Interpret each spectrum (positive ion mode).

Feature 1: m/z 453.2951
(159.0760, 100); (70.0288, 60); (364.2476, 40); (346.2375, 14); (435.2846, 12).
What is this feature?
Likely formula C24H40N2O6 ([M+H]+, ion C24H41N2O6+). Likely class: Carboxylic acids and derivatives. Retention time: 677 s.
Assigned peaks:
70.0288 = C3H4NO+
159.0760 = C6H11N2O3+
346.2375 = C21H32NO3+
364.2476 = C21H34NO4+
435.2846 = C24H39N2O5+

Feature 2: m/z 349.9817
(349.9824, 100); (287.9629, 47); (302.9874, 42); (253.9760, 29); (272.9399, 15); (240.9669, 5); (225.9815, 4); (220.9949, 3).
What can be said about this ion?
Reads as inorganic or metal-containing ion. Retention time: 724 s.

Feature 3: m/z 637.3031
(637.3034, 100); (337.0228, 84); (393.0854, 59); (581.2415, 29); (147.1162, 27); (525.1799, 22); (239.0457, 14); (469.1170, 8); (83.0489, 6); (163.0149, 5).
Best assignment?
[M+H]+ of C33H50O8P2; best candidate, uncertain: CC(C)(C)c1ccc(OP2(=O)OCC3(CO2)COP(=O)(Oc2ccc(C(C)(C)C)cc2C(C)(C)C)OC3)c(C(C)(C)C)c1. Retention time: 950 s.
Assigned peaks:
83.0489 = C5H7O+
147.1162 = C11H15+
163.0149 = C5H8O4P+
393.0854 = C15H23O8P2+
469.1170 = C21H27O8P2+
525.1799 = C25H35O8P2+
581.2415 = C29H43O8P2+
637.3034 = C33H51O8P2+ precursor
Possible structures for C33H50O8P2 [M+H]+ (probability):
CC(C)(C)c1ccc(OP2(=O)OCC3(CO2)COP(=O)(Oc2ccc(C(C)(C)C)cc2C(C)(C)C)OC3)c(C(C)(C)C)c1 (0.64)
none of these (0.36)

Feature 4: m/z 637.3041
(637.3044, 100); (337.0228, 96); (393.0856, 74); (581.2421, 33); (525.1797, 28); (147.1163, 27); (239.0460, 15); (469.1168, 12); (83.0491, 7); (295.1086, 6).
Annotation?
[M+H]+ of C33H50O8P2; best candidate, uncertain: CC(C)(C)c1ccc(OP2(=O)OCC3(CO2)COP(=O)(Oc2ccc(C(C)(C)C)cc2C(C)(C)C)OC3)c(C(C)(C)C)c1. Retention time: 953 s.
Assigned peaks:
83.0491 = C5H7O+
147.1163 = C11H15+
393.0856 = C15H23O8P2+
469.1168 = C21H27O8P2+
525.1797 = C25H35O8P2+
581.2421 = C29H43O8P2+
637.3044 = C33H51O8P2+ precursor
Possible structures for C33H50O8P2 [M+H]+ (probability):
CC(C)(C)c1ccc(OP2(=O)OCC3(CO2)COP(=O)(Oc2ccc(C(C)(C)C)cc2C(C)(C)C)OC3)c(C(C)(C)C)c1 (0.64)
none of these (0.36)

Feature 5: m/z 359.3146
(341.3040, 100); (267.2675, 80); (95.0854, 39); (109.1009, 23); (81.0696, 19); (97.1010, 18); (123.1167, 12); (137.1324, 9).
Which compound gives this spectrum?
Likely the lipid MG 18:0 (C21H42O4, [M+H]+). Retention time: 982 s.
Assigned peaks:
81.0696 = C6H9+
95.0854 = C7H11+
97.1010 = C7H13+
109.1009 = C8H13+
123.1167 = C9H15+
137.1324 = C10H17+
267.2675 = C18H35O+
341.3040 = C21H41O3+

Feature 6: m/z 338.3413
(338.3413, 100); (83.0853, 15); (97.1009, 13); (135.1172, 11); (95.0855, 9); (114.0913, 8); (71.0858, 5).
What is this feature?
Tentatively the lipid FA 22:1 amide (C22H43NO, [M+H]+). Retention time: 1087 s.
Assigned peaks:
71.0858 = C5H11+
83.0853 = C6H11+
95.0855 = C7H11+
97.1009 = C7H13+
114.0913 = C6H12NO+
135.1172 = C10H15+
338.3413 = C22H44NO+ precursor

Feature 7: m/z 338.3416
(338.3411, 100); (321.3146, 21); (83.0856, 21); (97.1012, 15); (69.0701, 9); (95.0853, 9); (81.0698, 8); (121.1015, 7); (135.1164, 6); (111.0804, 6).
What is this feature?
Tentatively the lipid FA 22:1 amide (C22H43NO, [M+H]+). Retention time: 1088 s.
Assigned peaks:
69.0701 = C5H9+
81.0698 = C6H9+
83.0856 = C6H11+
95.0853 = C7H11+
97.1012 = C7H13+
111.0804 = C7H11O+
121.1015 = C9H13+
135.1164 = C10H15+
321.3146 = C22H41O+
338.3411 = C22H44NO+ precursor

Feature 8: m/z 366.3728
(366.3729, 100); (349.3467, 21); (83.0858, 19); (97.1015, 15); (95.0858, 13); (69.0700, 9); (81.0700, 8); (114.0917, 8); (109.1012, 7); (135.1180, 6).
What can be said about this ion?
Likely formula C24H47NO ([M+H]+, ion C24H48NO+). Retention time: 1154 s.
Assigned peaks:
69.0700 = C5H9+
81.0700 = C6H9+
83.0858 = C6H11+
95.0858 = C7H11+
97.1015 = C7H13+
109.1012 = C8H13+
114.0917 = C6H12NO+
135.1180 = C10H15+
349.3467 = C24H45O+
366.3729 = C24H48NO+ precursor

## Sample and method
Source: Burkholderia cenocepacia
Instrument: impact II
This injection: medium: LB; strain: J2315; time: 48 h; extract: C18 solid-phase extraction; dose: 30 uM
Title: Burkholderia trimethoprim SCFM2vsLB
Repository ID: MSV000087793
